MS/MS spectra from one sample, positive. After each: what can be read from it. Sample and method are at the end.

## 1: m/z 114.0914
114.0915 ... 10000 = C6H12NO+ (precursor)
59.0609 ... 2172
72.0811 ... 1377 = C4H10N+ (loss of C2H2O)
69.0451 ... 1356
96.0809 ... 1120 = C6H10N+ (loss of H2O)
73.0765 ... 1034
86.0602 ... 867 = C4H8NO+ (loss of C2H4)
69.0703 ... 777 = C5H9+ (loss of CH3NO)
72.9375 ... 454
72.0446 ... 417 = C3H6NO+ (loss of C3H6)
79.0544 ... 378 = C6H7+ (loss of H2O + NH3)
96.0446 ... 364
60.0450 ... 341 = C2H6NO+ (loss of C4H6)
55.0184 ... 309 = C3H3O+ (loss of C3H9N)
Annotation?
Likely formula C6H11NO ([M+H]+, ion C6H12NO+). Retention 341 s.
Ranked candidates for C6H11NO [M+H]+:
  Caprolactam, OC1=NCCCCC1 24%
  3-iminohexan-2-one, CCCC(=N)C(C)=O 7%
  4-iminohexan-2-one, CCC(=N)CC(C)=O 4%
  none of these 65%

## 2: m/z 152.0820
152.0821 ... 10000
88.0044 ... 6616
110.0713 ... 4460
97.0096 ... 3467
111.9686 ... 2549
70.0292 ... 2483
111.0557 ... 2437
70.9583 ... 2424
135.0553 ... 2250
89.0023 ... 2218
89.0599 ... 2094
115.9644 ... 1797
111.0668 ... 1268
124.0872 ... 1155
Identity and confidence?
Best ion formula, uncertain: C7H10N3O+. Retention 165 s.

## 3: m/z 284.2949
284.2951 ... 10000 = C18H38NO+ (precursor)
172.1703 ... 2488 = C10H22NO+
60.0450 ... 1935 = C2H6NO+
71.0861 ... 1757 = C5H11+
57.0703 ... 1225 = C4H9+
89.0601 ... 722
Annotation?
Likely formula C18H37NO ([M+H]+, ion C18H38NO+). Retention 168 s.

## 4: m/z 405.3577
89.0598 ... 10000
57.0703 ... 3545 = C4H9+
71.0858 ... 1449 = C5H11+
133.0856 ... 1283
322.1848 ... 905
92.8905 ... 768
97.1011 ... 729 = C7H13+
77.8703 ... 729
104.9555 ... 665
69.0703 ... 616 = C5H9+
Annotation?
[M+H]+ of C23H48O5; a weak lead is 2-[2-[2-(2-pentadecoxyethoxy)ethoxy]ethoxy]ethanol, CCCCCCCCCCCCCCCOCCOCCOCCOCCO or something close to it. Class: Organooxygen compounds. Retention 173 s.
Ranked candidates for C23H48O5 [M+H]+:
  2-[2-[2-(2-pentadecoxyethoxy)ethoxy]ethoxy]ethanol, CCCCCCCCCCCCCCCOCCOCCOCCOCCO 65%
  none of these 35%

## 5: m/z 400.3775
311.2938 ... 10000 = C20H39O2+ (loss of C4H11NO)
400.3788 ... 2019 = C24H50NO3+ (precursor)
213.0545 ... 1616
214.0584 ... 1483
57.0704 ... 666 = C4H9+
312.2971 ... 450
240.2089 ... 447
268.2976 ... 430
337.7800 ... 390
368.6988 ... 383
263.3127 ... 373
109.8790 ... 360
What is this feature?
Best ion formula, uncertain: C24H50NO3+. Retention 146 s.

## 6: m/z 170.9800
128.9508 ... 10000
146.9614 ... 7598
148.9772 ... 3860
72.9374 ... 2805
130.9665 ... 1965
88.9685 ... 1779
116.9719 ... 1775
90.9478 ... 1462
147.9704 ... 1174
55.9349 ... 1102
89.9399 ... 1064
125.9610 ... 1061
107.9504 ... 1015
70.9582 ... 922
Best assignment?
Reads as inorganic or metal-containing ion. Retention 362 s.

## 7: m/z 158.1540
158.1540 ... 10000 = C9H20NO+ (precursor)
102.0914 ... 3809 = C5H12NO+ (loss of C4H8)
117.9594 ... 2046
76.9331 ... 861
115.9643 ... 694
57.0703 ... 562 = C4H9+
133.9742 ... 411
59.9305 ... 269
Which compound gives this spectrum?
Likely formula C9H19NO ([M+H]+, ion C9H20NO+). Retention 323 s.

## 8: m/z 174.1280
174.1280 ... 10000 = C12H16N+ (precursor)
132.0809 ... 2404 = C9H10N+ (loss of C3H6)
59.0495 ... 553
57.0704 ... 417 = C4H9+
151.9393 ... 415
109.9289 ... 365
53.9822 ... 364
166.1982 ... 338
Which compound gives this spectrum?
Likely formula C12H15N ([M+H]+, ion C12H16N+). Retention 264 s.

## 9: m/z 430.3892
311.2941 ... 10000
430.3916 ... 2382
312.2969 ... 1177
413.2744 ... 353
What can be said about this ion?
Ranked ion formulas (unconfirmed): C25H52NO4+ 0.63. Retention 143 s.

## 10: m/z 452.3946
89.0598 ... 10000
133.0857 ... 5083
57.0705 ... 2998 = C4H9+
71.0860 ... 2074 = C5H11+
239.1498 ... 1895 = C10H23O6+
85.1012 ... 1573 = C6H13+
435.3661 ... 626
341.3939 ... 447
183.0093 ... 429
69.9726 ... 392
53.9786 ... 302
What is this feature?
[M+NH4]+ of C24H50O6; a weak lead is CCCCCCCCCCCCCCOCCOCCOCCOCCOCCO or something close to it. Class: Organooxygen compounds. Retention 168 s.
Ranked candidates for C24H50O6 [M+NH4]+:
  CCCCCCCCCCCCCCOCCOCCOCCOCCOCCO 54%
  none of these 46%

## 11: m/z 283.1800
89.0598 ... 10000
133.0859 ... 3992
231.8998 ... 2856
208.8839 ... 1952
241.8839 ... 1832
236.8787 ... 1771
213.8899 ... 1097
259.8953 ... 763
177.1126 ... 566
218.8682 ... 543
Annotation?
No annotation. Retention 343 s.

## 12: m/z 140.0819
140.0818 ... 10000 = C6H10N3O+ (precursor)
116.9719 ... 6473
98.0713 ... 3568 = C4H8N3+ (loss of C2H2O)
99.0917 ... 2560
121.0761 ... 2505
97.0761 ... 2421 = C5H9N2+ (loss of HNCO)
98.0603 ... 2094 = C5H8NO+ (loss of CH2N2)
57.0452 ... 2065 = C2H5N2+ (loss of C4H5NO)
122.0712 ... 1980 = C6H8N3+ (loss of H2O)
59.0609 ... 1793 = C2H7N2+ (loss of C4H3NO)
123.0552 ... 1603 = C6H7N2O+ (loss of NH3)
56.0500 ... 1439 = C3H6N+ (loss of C3H4N2O)
99.0555 ... 1351 = C4H7N2O+ (loss of C2H3N)
57.9353 ... 1235
Best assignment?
Likely formula C6H9N3O ([M+H]+, ion C6H10N3O+). Retention 345 s.

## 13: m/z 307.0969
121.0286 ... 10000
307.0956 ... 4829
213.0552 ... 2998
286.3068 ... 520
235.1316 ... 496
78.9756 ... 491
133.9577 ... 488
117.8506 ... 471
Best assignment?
Ranked ion formulas (unconfirmed): C19H15O4+ 0.43. Retention 134 s.

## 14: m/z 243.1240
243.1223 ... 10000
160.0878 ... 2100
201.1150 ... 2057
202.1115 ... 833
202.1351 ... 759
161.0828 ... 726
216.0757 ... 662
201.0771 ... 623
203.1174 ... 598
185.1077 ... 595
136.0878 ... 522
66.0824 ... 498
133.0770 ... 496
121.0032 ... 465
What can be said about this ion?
Mass differences fit C2H2O to 201.1150, C3H6 to 201.0771. Retention 344 s.

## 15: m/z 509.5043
254.2473 ... 10000 = C16H32NO+
282.2773 ... 8252
281.2952 ... 1659 = C18H37N2+
253.2630 ... 1519 = C16H33N2+
299.3065 ... 1403 = C18H39N2O+
226.2164 ... 870 = C14H28NO+
271.2735 ... 822 = C16H35N2O+
327.6670 ... 742
171.0494 ... 714
153.1787 ... 695
67.9574 ... 649
163.8655 ... 635
Which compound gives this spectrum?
[M+H]+ of C32H64N2O2; a weak lead is N-[2-(tetradecanoylamino)ethyl]hexadecanamide, CCCCCCCCCCCCCCCC(=O)NCCNC(=O)CCCCCCCCCCCCC or something close to it. Class: Fatty Acyls. Retention 180 s.
Ranked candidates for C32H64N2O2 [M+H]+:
  N-[2-(tetradecanoylamino)ethyl]hexadecanamide, CCCCCCCCCCCCCCCC(=O)NCCNC(=O)CCCCCCCCCCCCC 30%
  none of these 70%

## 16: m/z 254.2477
254.2479 ... 10000 = C16H32NO+ (precursor)
212.2373 ... 5166 = C14H30N+ (loss of C2H2O)
69.0702 ... 3259 = C5H9+
83.0857 ... 2913 = C6H11+
97.1011 ... 2312 = C7H13+
60.0450 ... 2008 = C2H6NO+
57.0704 ... 1392 = C4H9+
111.1170 ... 1207 = C8H15+
55.0547 ... 956 = C4H7+
213.1135 ... 791
71.0859 ... 743 = C5H11+
125.1326 ... 678 = C9H17+
213.2411 ... 353
173.0825 ... 277
Identity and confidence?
Likely formula C16H31NO ([M+H]+, ion C16H32NO+). Retention 347 s.

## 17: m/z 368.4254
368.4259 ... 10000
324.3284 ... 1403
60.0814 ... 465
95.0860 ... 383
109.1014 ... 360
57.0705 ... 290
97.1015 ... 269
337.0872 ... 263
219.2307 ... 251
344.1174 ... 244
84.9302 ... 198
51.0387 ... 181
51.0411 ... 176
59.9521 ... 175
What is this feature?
No confident match or formula. Retention 159 s.

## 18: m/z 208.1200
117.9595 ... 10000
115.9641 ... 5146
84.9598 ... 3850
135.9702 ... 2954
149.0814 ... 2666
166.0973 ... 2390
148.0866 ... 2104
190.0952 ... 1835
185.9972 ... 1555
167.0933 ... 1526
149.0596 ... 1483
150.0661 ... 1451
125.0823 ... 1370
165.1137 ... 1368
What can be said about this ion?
Mass differences fit HNCO to 165.1137. Retention 357 s.

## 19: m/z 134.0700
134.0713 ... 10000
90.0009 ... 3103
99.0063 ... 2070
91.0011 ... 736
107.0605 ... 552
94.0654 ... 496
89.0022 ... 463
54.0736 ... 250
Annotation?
Mass differences fit HCN to 107.0605. Retention 329 s.

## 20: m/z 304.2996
304.2993 ... 10000 = C21H38N+ (precursor)
80.0498 ... 1942 = C5H6N+
91.0542 ... 546 = C7H7+
90.9768 ... 537
215.1293 ... 340
258.8831 ... 323
97.0196 ... 287
57.0704 ... 235 = C4H9+
104.9555 ... 230
Identity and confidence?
Likely Benzododecinium, CCCCCCCCCCCC[N+](C)(C)Cc1ccccc1 or a close isomer (C21H38N, [M]+). Class: Benzene and substituted derivatives. This scan alone may not settle the call. Retention 144 s.
Ranked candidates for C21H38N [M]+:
  Benzododecinium, CCCCCCCCCCCC[N+](C)(C)Cc1ccccc1 89%
  none of these 11%

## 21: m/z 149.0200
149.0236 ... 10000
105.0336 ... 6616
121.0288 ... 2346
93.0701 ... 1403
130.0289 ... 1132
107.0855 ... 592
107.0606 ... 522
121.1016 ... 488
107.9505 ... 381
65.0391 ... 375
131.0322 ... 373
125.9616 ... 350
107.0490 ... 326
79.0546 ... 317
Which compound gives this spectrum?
Unknown. Retention 127 s.

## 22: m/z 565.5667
310.3098 ... 10000 = C20H40NO+
282.2786 ... 9033 = C18H36NO+
281.2951 ... 2917 = C18H37N2+
309.3257 ... 2622 = C20H41N2+
299.3046 ... 1886 = C18H39N2O+
327.3369 ... 1578 = C20H43N2O+
311.3127 ... 991
283.2821 ... 794
565.5697 ... 491 = C36H73N2O2+ (precursor)
What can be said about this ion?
[M+H]+ of C36H72N2O2; a weak lead is N-[2-(hexadecanoylamino)ethyl]octadecanamide, CCCCCCCCCCCCCCCCCC(=O)NCCNC(=O)CCCCCCCCCCCCCCC or something close to it. Class: Fatty Acyls. Retention 331 s.
Ranked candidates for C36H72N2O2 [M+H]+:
  N-[2-(hexadecanoylamino)ethyl]octadecanamide, CCCCCCCCCCCCCCCCCC(=O)NCCNC(=O)CCCCCCCCCCCCCCC 49%
  none of these 51%

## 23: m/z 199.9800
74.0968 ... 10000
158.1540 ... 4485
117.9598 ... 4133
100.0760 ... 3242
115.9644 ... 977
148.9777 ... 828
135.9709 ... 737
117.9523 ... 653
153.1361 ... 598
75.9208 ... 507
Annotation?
Not annotated. Retention 189 s.

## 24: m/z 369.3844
324.3257 ... 10000 = C21H42NO+ (loss of C2H7N)
369.3846 ... 6289 = C23H49N2O+ (precursor)
325.3298 ... 576
318.8033 ... 403
272.9737 ... 396
What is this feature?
Likely formula C23H48N2O ([M+H]+, ion C23H49N2O+). Retention 356 s.
Ranked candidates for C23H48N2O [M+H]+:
  Stearamidopropyl dimethylamine, CCCCCCCCCCCCCCCCCC(=O)NCCCN(C)C 30%
  N-[3-(dimethylamino)propyl]-16-methylheptadecanamide, CC(C)CCCCCCCCCCCCCCC(=O)NCCCN(C)C 30%
  N-[1-(dimethylamino)propan-2-yl]octadecanamide, CCCCCCCCCCCCCCCCCC(=O)NC(C)CN(C)C 5%
  none of these 35%

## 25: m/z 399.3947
213.0548 ... 10000
311.2950 ... 5811 = C20H39O2+ (loss of C4H12N2)
381.3836 ... 4219 = C24H49N2O+ (loss of H2O)
100.1122 ... 2340 = C6H14N+
399.3934 ... 1147 = C24H51N2O2+ (precursor)
57.0704 ... 1059 = C4H9+
199.0734 ... 1023
83.0858 ... 884 = C6H11+
214.0586 ... 695
380.3166 ... 634
109.1014 ... 617 = C8H13+
107.9954 ... 605
157.0648 ... 573
182.8012 ... 518
Best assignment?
Likely formula C24H50N2O2 ([M+H]+, ion C24H51N2O2+). Class: Fatty Acyls. This scan alone may not settle the call. Retention 143 s.
Ranked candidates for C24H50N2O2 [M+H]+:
  N-(6-aminohexyl)-12-hydroxyoctadecanamide, CCCCCCC(O)CCCCCCCCCCC(=O)NCCCCCCN 30%
  CCCCCCCCCCCCCCCC(O)CC(=O)NCCCCCCN (in silico) 7%
  none of these 63%

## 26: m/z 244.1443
203.1302 ... 10000 = C13H17NO+•
162.1028 ... 9519 = C9H12N3+ (loss of C5H6O)
107.9670 ... 9049
186.1029 ... 6786 = C11H12N3+ (loss of C3H6O)
163.0979 ... 5180
202.1337 ... 4864 = C12H16N3+ (loss of C2H2O)
203.0921 ... 4740
124.0867 ... 4291 = C6H10N3+
90.9766 ... 4282
185.1077 ... 3595 = C12H13N2+ (loss of C2H5NO)
161.1073 ... 2381 = C10H13N2+ (loss of C4H5NO)
148.0871 ... 2256 = C8H10N3+ (loss of C6H8O)
227.1298 ... 2201
121.0762 ... 2181 = C7H9N2+
What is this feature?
Best ion formula, uncertain: C14H18N3O+. Retention 349 s.

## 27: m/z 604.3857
177.1276 ... 10000 = C12H17O+ from *Cc1cc(C)c(O)c(C(C)(C)C)c1
263.1635 ... 4705 = C16H23O3+ from *CCOC(=O)CCc1cc(C)c(O)c(C(C)(C)C)c1
207.1019 ... 3982 = C12H15O3+
87.0443 ... 3667 = C4H7O2+
121.0652 ... 923 = C8H9O+
163.0755 ... 737 = C10H11O2+
276.1397 ... 595 = C19H18NO+
100.0323 ... 594
494.0690 ... 570
74.9624 ... 436
53.0667 ... 385
Identity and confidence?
Likely Cc1cc(CCC(=O)OCCOCCOCCOC(=O)CCc2cc(C)c(O)c(C(C)(C)C)c2)cc(C(C)(C)C)c1O (C34H50O8, [M+NH4]+). Class: Benzene and substituted derivatives. Retention 120 s.
Ranked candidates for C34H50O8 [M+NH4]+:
  Cc1cc(CCC(=O)OCCOCCOCCOC(=O)CCc2cc(C)c(O)c(C(C)(C)C)c2)cc(C(C)(C)C)c1O 84%
  none of these 16%

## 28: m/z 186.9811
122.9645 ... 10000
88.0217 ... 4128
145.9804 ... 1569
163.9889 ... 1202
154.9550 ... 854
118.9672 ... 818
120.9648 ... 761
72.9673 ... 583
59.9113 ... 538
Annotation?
Reads as inorganic or metal-containing ion. Retention 237 s.

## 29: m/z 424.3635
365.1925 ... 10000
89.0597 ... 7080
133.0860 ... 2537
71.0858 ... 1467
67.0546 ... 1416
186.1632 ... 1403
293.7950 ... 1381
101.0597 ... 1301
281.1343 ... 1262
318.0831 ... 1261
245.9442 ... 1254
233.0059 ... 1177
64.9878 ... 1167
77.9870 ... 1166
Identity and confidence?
Ion formula C22H50NO6+; adduct and structure open. This scan alone may not settle the call. Retention 159 s.

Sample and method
Instrument: Q Exactive
Run type: blank
Method: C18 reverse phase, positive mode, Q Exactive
Project: ONR Primary - Stool
